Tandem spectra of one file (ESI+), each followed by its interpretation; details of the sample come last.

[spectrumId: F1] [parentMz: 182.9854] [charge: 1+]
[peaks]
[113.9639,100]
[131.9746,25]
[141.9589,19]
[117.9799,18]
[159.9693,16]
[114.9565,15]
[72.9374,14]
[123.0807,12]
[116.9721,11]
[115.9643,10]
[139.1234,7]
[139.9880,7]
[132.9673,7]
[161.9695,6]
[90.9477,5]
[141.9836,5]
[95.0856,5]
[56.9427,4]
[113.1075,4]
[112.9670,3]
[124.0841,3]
Likely inorganic or metal-containing ion. Eluted at 360 s.

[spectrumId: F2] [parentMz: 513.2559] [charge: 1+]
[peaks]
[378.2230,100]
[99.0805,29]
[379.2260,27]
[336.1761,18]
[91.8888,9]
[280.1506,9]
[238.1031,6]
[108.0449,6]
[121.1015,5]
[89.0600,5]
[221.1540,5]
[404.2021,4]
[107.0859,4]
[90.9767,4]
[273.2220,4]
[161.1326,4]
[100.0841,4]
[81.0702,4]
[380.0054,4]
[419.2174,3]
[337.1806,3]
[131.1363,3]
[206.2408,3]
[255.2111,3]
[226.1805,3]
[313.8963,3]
Tentative formulas, best first: C23H37N4O9+ (77% of fragment height). Low-mass fragments fit 121.1015 C9H13+, 108.0449 C6H6NO+, 99.0805 C6H11O+. Eluted at 308 s.

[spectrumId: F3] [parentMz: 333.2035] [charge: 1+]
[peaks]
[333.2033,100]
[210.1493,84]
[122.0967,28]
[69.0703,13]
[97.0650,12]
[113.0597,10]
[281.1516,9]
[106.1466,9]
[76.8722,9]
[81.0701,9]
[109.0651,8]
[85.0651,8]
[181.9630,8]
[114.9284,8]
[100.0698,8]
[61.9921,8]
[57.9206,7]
Low-mass fragments fit 122.0967 C8H12N+, 97.0650 C6H9O+, 69.0703 C5H9+. Eluted at 274 s.

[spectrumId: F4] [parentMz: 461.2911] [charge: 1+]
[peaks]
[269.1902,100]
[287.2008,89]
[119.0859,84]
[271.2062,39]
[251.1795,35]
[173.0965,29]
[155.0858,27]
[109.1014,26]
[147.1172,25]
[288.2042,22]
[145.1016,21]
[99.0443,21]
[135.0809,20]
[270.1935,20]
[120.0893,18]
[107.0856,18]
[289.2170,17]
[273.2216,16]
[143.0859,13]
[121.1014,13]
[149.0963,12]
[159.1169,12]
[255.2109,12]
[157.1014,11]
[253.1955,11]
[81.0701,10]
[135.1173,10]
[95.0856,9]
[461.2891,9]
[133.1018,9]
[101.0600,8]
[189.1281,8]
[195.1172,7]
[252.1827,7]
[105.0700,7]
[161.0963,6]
Fragments: 287.2008 C19H27O2+, 269.1902 C19H25O+, 119.0859 C9H11+. Likely formula C27H40O6 ([M+H]+, ion C27H41O6+). Eluted at 285 s.

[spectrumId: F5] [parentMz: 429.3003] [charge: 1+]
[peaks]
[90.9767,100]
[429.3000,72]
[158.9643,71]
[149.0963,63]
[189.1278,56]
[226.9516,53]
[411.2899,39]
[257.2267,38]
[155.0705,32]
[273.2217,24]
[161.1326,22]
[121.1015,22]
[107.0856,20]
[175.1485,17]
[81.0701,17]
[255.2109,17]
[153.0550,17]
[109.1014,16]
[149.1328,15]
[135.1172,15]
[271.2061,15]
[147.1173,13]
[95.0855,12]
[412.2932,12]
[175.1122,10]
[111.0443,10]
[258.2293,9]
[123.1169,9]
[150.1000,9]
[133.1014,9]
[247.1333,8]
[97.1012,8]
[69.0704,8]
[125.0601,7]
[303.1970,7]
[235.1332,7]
Fragment formulas: 411.2899 C27H39O3+, 257.2267 C19H29+, 189.1278 C13H17O+, 149.0963 C10H13O+. Ion formula probably C27H41O4+. Eluted at 317 s.

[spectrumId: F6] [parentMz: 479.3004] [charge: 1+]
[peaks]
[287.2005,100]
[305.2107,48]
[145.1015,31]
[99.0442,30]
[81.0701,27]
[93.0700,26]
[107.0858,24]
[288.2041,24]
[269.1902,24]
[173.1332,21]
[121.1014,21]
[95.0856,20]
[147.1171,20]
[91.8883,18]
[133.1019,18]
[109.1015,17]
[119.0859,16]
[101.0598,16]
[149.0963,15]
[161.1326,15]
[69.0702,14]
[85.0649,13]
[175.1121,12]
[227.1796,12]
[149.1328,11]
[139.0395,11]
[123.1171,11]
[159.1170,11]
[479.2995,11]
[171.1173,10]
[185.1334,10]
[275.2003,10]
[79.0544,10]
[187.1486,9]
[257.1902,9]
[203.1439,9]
Main product ions: 305.2107 C19H29O3+, 287.2005 C19H27O2+, 145.1015 C11H13+. Likely formula C27H42O7 ([M+H]+, ion C27H43O7+). Likely class: Steroids and steroid derivatives. Eluted at 267 s.

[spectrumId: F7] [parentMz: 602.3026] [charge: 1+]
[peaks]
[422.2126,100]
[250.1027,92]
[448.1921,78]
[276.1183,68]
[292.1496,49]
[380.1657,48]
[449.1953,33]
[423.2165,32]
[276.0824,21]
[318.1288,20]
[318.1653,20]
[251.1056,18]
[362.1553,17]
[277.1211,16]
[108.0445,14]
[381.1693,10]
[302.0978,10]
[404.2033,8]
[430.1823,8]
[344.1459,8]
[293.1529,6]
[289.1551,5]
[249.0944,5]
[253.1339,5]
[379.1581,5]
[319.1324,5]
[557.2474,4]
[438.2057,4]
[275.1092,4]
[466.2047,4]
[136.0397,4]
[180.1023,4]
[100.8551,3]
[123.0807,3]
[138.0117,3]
Assigned ions: 448.1921 C27H27FNO4+, 292.1496 C20H19FN+, 276.1183 C19H15FN+, 250.1027 C17H13FN+. [M+H]+ of C35H40FN3O5; a weak lead is CNCc1cccc(NC(=O)c2c(-c3ccccc3)c(-c3ccc(F)cc3)n(CCC(O)CC(O)CC(=O)O)c2C(C)C)c1 or something close to it. Eluted at 264 s.

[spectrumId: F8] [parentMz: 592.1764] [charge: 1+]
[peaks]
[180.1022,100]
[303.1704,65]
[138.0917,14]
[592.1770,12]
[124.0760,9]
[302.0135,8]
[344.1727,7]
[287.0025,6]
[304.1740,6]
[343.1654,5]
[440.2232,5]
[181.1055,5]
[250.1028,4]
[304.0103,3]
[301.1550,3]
Low-mass fragments fit 138.0917 C8H12NO+, 124.0760 C7H10NO+. Eluted at 267 s.

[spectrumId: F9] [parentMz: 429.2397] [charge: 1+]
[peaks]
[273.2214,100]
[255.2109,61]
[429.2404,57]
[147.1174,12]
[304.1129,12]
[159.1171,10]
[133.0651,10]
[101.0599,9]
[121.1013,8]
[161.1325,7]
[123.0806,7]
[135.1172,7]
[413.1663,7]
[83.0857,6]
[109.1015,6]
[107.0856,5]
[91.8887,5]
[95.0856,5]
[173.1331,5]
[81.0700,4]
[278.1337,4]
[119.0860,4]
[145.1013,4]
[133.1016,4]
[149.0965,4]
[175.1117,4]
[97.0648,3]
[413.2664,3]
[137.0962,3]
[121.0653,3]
Tentative formulas, best first: C22H38O6P+ (84% of fragment height); C24H33N2O5+ (84% of fragment height). Low-mass fragments fit 159.1171 C12H15+, 147.1174 C11H15+, 101.0599 C5H9O2+. Eluted at 280 s.

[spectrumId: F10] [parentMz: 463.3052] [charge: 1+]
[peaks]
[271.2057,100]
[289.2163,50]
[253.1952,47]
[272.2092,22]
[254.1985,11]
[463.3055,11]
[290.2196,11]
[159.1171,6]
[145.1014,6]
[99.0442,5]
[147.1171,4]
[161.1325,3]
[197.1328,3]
Likely formula C27H42O6 ([M+H]+, ion C27H43O6+). Eluted at 296 s.

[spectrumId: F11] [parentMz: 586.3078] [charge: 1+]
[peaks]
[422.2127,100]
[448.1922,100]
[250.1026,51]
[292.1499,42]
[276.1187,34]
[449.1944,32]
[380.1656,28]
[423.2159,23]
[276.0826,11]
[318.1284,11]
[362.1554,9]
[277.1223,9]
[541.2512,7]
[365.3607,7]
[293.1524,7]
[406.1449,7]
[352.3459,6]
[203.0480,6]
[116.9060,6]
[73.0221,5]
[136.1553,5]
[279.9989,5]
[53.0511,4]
Likely formula C35H40FN3O4 ([M+H]+, ion C35H41FN3O4+). Eluted at 307 s.

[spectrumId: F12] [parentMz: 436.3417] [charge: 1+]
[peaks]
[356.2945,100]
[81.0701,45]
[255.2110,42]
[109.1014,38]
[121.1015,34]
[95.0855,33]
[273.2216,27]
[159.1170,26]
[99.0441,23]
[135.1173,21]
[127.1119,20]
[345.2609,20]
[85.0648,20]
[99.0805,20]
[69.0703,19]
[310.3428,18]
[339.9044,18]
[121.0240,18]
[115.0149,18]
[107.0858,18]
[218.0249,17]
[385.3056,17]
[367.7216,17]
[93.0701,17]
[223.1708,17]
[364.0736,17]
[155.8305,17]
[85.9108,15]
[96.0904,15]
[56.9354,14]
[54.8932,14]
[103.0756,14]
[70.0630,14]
Ion formula probably C26H46NO4+. Eluted at 270 s.
Structure candidates for C26H42O4 [M+NH4]+, most likely first: Maxacalcitol, C=C1C(=CC=C2CCCC3(C)C2CCC3C(C)OCCC(C)(C)O)CC(O)CC1O, p=0.30 | C=C1C(=CC=C2CCCC3(C)C2CCC3C(C)COCC(C)(C)O)CC(O)CC1O, p=0.05 | CCCCCCOC(=O)OC1CCC2C3CCC4CC(O)C=CC4(C)C3CCC12C, p=0.03 | something else, p=0.62

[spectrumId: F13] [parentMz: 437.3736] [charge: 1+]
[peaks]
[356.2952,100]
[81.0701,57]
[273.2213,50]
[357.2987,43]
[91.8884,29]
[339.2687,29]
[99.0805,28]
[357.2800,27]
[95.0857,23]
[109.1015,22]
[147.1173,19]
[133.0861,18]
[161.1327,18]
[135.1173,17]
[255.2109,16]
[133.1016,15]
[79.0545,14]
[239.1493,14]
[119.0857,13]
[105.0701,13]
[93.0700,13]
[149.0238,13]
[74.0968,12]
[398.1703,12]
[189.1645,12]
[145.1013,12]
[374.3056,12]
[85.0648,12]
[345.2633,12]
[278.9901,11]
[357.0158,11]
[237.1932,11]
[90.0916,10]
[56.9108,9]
Ion formula probably C26H49N2O3+. Eluted at 269 s.

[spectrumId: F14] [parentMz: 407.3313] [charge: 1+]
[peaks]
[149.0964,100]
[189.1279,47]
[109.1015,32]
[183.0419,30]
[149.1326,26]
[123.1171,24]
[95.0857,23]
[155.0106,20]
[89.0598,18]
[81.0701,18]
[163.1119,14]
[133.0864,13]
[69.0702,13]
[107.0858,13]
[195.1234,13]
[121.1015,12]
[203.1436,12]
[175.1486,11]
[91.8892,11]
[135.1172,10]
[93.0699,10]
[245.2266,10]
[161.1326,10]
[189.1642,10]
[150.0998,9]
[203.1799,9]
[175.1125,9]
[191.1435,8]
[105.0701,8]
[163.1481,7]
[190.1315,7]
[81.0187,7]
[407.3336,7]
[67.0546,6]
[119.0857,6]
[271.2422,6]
Ion formula probably C29H43O+. Another ion of the same compound would help confirm this. Eluted at 359 s.

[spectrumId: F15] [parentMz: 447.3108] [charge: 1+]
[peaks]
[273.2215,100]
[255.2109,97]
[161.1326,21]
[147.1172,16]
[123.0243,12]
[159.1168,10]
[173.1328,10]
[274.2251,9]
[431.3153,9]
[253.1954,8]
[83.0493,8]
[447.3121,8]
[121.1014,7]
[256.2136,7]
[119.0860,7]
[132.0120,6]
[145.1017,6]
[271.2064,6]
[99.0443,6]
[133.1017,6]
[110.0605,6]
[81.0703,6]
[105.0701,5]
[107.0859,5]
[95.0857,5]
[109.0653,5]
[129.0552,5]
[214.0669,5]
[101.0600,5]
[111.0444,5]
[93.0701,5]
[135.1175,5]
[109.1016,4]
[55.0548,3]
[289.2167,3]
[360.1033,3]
Fragments: 273.2215 C19H29O+, 255.2109 C19H27+, 173.1328 C13H17+, 161.1326 C12H17+, 159.1168 C12H15+, 147.1172 C11H15+. Likely formula C27H42O5 ([M+H]+, ion C27H43O5+). Eluted at 292 s.
Structure candidates for C27H42O5 [M+H]+, most likely first: CC1COC2(OC3CC4C5CCC6CC(O)CCC6(C)C5CCC4(C)C3C2C)C(O)C1=O, p=0.21 | CC1C2C(CC3C4CCC5CC(O)CCC5(C)C4CCC32C)OC12CCC(C(=O)O)CO2 (in silico), p=0.09 | something else, p=0.70
